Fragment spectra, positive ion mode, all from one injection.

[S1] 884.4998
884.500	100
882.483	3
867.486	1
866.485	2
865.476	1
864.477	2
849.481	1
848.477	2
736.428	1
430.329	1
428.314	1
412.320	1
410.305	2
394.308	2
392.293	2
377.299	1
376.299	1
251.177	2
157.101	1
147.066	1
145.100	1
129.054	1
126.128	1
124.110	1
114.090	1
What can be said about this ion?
Neutral losses: 2 H2O to 848.477. Likely formula C45H73NO16 ([M+H]+, ion C45H74NO16+). Likely class: Steroids and steroid derivatives. Eluted at 3.0 min.
Chance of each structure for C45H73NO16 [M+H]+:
- 0.12 CC1CCC2(NC1)OC1CC3C4CC=C5CC(OC6OC(CO)C(OC7OC(C)C(O)C(O)C7O)C(O)C6OC6OC(C)C(O)C(O)C6O)CCC5(C)C4CC(O)C3(C)C1C2C
- 0.06 CC1CCC2(NC1)OC1CC3C4CC=C5CC(OC6OC(CO)C(O)C(O)C6OC6OC(C)C(OC7OC(C)C(O)C(O)C7O)C(O)C6O)CCC5(C)C4CC(O)C3(C)C1C2C
- 0.04 CC1CCC2(NC1)OC1CC3C4CC=C5CC(OC6OC(CO)C(O)C(OC7OC(C)C(O)C(O)C7O)C6OC6OC(C)C(O)C(O)C6O)CCC5(C)C4CC(O)C3(C)C1C2C (in silico)
- 0.78 not listed

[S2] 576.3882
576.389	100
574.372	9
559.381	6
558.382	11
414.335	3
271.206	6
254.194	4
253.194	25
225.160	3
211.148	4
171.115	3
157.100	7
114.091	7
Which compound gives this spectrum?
Neutral losses: C6H10O5 to 414.335. Tentatively 3beta-{O-glucopyranosyloxy}-22alphaN-spirosol-5-ene, CC1CCC2(NC1)OC1CC3C4CC=C5CC(OC6OC(CO)C(O)C(O)C6O)CCC5(C)C4CCC3(C)C1C2C or a related isomer (C33H53NO7, [M+H]+). Likely class: Steroids and steroid derivatives. Eluted at 3.3 min.
Chance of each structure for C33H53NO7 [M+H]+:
- 0.53 3beta-{O-glucopyranosyloxy}-22alphaN-spirosol-5-ene, CC1CCC2(NC1)OC1CC3C4CC=C5CC(OC6OC(CO)C(O)C(O)C6O)CCC5(C)C4CCC3(C)C1C2C
- 0.47 not listed

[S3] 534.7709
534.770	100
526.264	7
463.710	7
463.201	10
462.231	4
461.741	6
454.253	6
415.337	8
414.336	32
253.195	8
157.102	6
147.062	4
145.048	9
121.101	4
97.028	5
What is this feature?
By mass alone: 157.102 C12H13+, 121.101 C9H13+. Eluted at 3.3 min.

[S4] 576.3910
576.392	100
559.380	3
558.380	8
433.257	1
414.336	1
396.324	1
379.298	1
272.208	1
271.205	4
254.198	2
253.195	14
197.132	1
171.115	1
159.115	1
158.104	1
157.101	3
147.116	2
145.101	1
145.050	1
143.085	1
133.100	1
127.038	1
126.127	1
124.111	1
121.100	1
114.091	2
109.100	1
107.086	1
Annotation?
Neutral losses: H2O to 558.380. Tentatively 3beta-{O-glucopyranosyloxy}-22alphaN-spirosol-5-ene, CC1CCC2(NC1)OC1CC3C4CC=C5CC(OC6OC(CO)C(O)C(O)C6O)CCC5(C)C4CCC3(C)C1C2C or a related isomer (C33H53NO7, [M+H]+). Eluted at 3.4 min.
Chance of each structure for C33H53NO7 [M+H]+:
- 0.51 3beta-{O-glucopyranosyloxy}-22alphaN-spirosol-5-ene, CC1CCC2(NC1)OC1CC3C4CC=C5CC(OC6OC(CO)C(O)C(O)C6O)CCC5(C)C4CCC3(C)C1C2C
- 0.49 not listed

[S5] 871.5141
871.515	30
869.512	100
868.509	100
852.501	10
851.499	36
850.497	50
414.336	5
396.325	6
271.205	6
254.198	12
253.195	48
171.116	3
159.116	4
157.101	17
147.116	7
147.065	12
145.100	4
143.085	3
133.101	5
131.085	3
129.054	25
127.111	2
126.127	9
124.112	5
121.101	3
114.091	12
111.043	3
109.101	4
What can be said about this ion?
By mass alone: 157.101 C12H13+, 147.116 C11H15+, 126.127 C8H16N+. Eluted at 3.5 min.

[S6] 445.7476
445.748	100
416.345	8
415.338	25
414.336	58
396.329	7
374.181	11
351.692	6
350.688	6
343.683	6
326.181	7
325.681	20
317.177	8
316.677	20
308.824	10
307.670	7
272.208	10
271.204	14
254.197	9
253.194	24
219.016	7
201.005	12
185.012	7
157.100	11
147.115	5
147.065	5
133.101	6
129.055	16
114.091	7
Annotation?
No annotation. Eluted at 3.5 min.

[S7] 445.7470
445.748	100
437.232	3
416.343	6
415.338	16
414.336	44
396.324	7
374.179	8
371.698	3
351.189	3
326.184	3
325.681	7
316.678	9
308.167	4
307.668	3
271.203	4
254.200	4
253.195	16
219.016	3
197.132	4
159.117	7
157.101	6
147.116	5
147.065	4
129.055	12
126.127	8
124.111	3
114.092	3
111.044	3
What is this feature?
By mass alone: 159.117 C12H15+, 157.101 C12H13+, 126.127 C8H16N+. Eluted at 3.5 min.

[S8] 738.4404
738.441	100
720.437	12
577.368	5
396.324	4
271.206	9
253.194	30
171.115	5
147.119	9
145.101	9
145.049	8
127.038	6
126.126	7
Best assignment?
Tentatively CC1CCC2(NC1)OC1CC3C4CC=C5CC(OC6OC(CO)C(O)C(OC7OC(CO)C(O)C(O)C7O)C6O)CCC5(C)C4CCC3(C)C1C2C or a related isomer (C39H63NO12, [M+H]+). Likely class: Steroids and steroid derivatives. Eluted at 3.6 min.
Chance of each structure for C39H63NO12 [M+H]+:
- 0.21 CC1CCC2(NC1)OC1CC3C4CC=C5CC(OC6OC(CO)C(O)C(OC7OC(CO)C(O)C(O)C7O)C6O)CCC5(C)C4CCC3(C)C1C2C
- 0.07 CC1CCC2(NC1)OC1CC3C4CC=C5CC(OC6OC(CO)C(OC7OC(CO)C(O)C(O)C7O)C(O)C6O)CCC5(C)C4CCC3(C)C1C2C (in silico)
- 0.72 not listed

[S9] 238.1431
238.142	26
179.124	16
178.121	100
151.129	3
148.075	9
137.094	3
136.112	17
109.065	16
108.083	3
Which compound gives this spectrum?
Neutral losses: C2H4O2 to 178.121. Likely formula C13H19NO3 ([M+H]+, ion C13H20NO3+). Eluted at 4.3 min.

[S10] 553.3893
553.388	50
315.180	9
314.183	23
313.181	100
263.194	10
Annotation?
Likely formula C30H58O5S ([M+Na]+, ion C30H58NaO5S+). Eluted at 9.3 min.
Chance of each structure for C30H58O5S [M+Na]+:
- 0.37 Didodecyl 3,3'-sulphinylbispropionate, CCCCCCCCCCCCOC(=O)CC[S+]([O-])CCC(=O)OCCCCCCCCCCCC
- 0.63 not listed

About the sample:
Organism or sample type: Solanum umbelliferum
Mass spectrometer: maXis
Study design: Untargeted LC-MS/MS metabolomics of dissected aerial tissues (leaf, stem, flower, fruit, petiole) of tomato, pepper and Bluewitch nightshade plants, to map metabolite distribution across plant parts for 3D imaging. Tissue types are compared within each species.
Material: leaf
Method: maXis QTOF, C18, positive mode
Data set: 3D Nightshade MaXis
